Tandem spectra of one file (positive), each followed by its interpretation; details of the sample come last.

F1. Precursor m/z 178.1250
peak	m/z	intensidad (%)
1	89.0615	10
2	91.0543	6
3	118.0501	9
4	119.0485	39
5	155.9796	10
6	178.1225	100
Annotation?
Unknown. Eluted at 7.9 min.

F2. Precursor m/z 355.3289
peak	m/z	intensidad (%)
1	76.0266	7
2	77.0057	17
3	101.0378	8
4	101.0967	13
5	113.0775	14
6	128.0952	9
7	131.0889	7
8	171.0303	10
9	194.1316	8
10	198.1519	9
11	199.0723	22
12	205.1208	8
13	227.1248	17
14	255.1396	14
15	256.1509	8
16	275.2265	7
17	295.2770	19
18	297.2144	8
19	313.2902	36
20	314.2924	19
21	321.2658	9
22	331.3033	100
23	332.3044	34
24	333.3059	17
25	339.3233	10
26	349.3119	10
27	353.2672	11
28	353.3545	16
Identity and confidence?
Low-mass fragments fit 101.0967 C6H13O+, 101.0378 C8H5+. Eluted at 8.0 min.

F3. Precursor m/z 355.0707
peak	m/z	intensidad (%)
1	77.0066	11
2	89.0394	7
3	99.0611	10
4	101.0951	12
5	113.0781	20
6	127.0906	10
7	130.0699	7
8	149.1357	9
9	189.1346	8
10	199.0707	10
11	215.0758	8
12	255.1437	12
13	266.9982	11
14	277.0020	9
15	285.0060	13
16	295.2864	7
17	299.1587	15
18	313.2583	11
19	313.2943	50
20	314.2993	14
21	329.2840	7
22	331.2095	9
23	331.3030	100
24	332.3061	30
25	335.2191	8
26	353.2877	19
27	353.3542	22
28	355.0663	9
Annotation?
Low-mass fragments fit 89.0394 C7H5+. Eluted at 8.1 min.

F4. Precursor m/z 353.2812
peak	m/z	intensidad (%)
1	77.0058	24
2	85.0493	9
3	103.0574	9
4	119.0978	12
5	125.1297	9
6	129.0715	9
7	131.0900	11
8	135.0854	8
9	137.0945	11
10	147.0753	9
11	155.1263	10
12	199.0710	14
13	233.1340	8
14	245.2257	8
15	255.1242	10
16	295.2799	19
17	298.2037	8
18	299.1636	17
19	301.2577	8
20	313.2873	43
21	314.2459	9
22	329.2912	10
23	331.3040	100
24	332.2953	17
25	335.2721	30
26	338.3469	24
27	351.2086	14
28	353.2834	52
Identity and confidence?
Best ion formula, uncertain: C23H38NaO+. Another ion of the same compound would help confirm this. Eluted at 8.2 min.

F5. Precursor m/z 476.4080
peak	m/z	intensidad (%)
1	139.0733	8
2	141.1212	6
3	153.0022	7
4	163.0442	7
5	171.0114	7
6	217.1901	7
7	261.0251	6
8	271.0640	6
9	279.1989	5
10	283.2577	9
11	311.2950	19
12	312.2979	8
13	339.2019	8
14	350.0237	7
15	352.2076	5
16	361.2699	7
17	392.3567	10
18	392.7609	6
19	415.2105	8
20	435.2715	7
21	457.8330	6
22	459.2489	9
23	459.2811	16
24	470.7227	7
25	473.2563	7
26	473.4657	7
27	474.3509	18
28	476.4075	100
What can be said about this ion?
Best ion formula, uncertain: C28H55NNaO3+. Another ion of the same compound would help confirm this. Eluted at 8.3 min.

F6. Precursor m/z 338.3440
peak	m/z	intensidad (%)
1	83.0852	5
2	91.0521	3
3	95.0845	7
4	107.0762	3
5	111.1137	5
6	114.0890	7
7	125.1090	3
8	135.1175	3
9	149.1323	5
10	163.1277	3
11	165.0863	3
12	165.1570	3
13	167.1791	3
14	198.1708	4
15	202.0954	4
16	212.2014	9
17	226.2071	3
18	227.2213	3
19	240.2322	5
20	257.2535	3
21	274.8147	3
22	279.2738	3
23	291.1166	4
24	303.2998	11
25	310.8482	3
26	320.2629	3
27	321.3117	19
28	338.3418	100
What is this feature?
Ion formula C22H44NO+; adduct and structure open. This scan alone may not settle the call. Eluted at 8.3 min.

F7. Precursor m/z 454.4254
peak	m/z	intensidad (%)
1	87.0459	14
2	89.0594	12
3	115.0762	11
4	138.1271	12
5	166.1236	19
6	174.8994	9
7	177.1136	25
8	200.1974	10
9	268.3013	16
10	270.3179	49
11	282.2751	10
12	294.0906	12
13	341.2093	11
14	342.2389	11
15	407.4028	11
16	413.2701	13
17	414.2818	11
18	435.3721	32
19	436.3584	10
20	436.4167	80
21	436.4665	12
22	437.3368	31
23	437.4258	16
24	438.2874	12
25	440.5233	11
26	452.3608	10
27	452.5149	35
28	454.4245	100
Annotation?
Best ion formula, uncertain: C28H56NO3+. Eluted at 8.3 min.

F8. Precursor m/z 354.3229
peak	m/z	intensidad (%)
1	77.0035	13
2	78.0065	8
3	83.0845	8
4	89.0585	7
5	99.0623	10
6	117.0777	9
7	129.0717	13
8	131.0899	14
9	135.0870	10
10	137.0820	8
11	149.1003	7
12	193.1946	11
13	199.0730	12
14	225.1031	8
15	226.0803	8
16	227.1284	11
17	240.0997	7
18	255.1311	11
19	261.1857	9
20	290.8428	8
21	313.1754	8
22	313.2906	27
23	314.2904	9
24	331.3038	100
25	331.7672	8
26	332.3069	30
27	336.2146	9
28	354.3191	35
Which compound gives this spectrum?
Low-mass fragments fit 83.0845 C6H11+. Eluted at 8.3 min.

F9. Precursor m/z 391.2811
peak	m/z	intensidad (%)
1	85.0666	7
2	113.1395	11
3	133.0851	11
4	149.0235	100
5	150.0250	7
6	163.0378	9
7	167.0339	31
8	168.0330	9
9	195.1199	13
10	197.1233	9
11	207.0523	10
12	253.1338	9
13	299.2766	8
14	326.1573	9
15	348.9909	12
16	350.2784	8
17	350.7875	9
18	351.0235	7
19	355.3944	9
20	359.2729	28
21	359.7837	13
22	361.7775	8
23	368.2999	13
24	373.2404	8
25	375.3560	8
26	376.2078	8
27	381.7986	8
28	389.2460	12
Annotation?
Best ion formula, uncertain: C22H40NaO4+. Eluted at 8.3 min.

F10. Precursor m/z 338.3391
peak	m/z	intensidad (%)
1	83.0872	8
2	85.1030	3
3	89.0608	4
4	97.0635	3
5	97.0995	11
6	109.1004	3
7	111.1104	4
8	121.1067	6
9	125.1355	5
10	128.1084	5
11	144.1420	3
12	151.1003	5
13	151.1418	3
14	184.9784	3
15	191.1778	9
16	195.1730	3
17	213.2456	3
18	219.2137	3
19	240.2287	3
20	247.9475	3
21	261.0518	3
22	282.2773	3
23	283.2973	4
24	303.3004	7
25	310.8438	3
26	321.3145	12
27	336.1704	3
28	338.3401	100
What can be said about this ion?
Ion formula C22H44NO+; adduct and structure open. This scan alone may not settle the call. Eluted at 8.3 min.

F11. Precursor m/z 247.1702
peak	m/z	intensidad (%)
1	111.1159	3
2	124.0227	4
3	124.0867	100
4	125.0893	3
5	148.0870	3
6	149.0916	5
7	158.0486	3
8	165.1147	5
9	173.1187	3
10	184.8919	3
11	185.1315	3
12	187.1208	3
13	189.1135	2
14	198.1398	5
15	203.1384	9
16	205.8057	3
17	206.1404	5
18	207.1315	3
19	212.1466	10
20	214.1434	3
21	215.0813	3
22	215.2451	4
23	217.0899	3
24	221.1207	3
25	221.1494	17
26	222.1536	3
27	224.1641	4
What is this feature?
Best ion formula, uncertain: C16H23O2+. This scan alone may not settle the call. Some main peaks are unassigned, so the spectrum may be mixed. Eluted at 8.4 min.

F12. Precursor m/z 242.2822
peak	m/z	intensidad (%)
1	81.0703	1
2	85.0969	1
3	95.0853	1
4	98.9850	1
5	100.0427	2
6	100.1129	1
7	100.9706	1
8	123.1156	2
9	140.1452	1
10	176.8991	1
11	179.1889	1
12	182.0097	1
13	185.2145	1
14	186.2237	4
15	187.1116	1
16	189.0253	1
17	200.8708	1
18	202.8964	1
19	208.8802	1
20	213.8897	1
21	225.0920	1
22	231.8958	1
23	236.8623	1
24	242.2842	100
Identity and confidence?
Not annotated. Eluted at 8.4 min.

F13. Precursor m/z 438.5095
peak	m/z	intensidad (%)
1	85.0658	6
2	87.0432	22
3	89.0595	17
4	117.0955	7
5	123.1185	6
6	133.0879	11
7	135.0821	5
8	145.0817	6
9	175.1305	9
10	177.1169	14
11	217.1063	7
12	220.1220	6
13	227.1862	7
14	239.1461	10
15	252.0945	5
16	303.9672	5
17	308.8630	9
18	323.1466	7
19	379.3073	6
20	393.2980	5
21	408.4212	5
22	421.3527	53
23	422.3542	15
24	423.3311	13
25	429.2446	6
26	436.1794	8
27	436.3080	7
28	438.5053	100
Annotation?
Low-mass fragments fit 89.0595 C4H9O2+, 87.0432 C4H7O2+. Eluted at 8.4 min.

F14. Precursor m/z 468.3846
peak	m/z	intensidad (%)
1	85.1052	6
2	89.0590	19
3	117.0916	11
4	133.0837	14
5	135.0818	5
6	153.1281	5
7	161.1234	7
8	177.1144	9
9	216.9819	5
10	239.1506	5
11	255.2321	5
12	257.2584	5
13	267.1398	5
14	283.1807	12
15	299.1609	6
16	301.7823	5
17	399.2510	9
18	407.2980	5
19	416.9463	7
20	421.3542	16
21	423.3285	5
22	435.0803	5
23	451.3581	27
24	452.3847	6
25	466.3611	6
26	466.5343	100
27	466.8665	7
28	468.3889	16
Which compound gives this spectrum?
Losses from the precursor: NH3 to 451.3581. Low-mass fragments fit 117.0916 C6H13O2+, 89.0590 C4H9O2+. Eluted at 8.5 min.

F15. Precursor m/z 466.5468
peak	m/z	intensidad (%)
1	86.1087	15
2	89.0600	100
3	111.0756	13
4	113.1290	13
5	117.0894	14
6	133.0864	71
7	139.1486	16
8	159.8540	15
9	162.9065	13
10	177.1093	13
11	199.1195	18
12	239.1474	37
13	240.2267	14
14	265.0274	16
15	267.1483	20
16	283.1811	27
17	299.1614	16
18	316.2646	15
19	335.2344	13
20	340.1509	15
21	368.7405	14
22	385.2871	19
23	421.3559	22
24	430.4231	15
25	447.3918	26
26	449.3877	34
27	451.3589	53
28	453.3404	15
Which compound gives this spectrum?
Low-mass fragments fit 139.1486 C10H19+, 133.0864 C6H13O3+, 89.0600 C4H9O2+. Eluted at 8.5 min.

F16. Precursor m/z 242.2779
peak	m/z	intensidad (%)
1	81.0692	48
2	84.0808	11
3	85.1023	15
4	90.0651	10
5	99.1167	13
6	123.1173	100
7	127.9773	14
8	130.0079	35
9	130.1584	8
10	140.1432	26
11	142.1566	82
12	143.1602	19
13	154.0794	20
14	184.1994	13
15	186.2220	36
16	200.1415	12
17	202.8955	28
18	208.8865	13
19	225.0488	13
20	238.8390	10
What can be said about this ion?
Unassigned. Eluted at 8.6 min.

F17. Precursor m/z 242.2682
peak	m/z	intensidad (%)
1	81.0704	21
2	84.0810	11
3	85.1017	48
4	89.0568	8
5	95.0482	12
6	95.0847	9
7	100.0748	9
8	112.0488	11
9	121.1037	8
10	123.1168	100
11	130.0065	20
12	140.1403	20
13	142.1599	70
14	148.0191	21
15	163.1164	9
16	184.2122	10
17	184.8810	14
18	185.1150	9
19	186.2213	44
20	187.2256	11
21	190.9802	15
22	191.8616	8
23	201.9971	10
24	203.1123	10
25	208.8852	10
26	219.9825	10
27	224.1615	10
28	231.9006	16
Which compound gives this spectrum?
Unknown. Eluted at 8.6 min.

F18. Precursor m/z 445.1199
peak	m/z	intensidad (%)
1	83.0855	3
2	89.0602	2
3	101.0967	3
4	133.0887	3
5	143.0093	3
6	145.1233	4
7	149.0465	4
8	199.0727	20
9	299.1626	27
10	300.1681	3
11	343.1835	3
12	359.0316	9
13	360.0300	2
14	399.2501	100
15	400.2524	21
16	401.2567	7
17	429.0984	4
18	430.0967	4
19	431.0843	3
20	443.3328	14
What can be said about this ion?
Best ion formula, uncertain: C20H26KN2O5S+. This scan alone may not settle the call. Some main peaks are unassigned, so the spectrum may be mixed. Eluted at 8.6 min.

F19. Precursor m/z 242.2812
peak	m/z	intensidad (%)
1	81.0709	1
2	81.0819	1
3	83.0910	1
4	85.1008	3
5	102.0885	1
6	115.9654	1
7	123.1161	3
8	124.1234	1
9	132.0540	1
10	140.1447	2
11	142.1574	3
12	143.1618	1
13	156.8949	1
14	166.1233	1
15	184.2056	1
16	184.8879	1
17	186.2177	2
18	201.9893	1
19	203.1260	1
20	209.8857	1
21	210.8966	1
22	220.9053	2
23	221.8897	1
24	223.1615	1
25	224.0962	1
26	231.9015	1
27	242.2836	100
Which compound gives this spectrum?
Losses from the precursor: C4H8 to 186.2177. Eluted at 8.8 min.

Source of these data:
Acquired on: maXis
Study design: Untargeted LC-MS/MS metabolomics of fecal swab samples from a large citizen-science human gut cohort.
Run type: blank
Project: AmericanGut3K dataset
Keywords: Fecal
MassIVE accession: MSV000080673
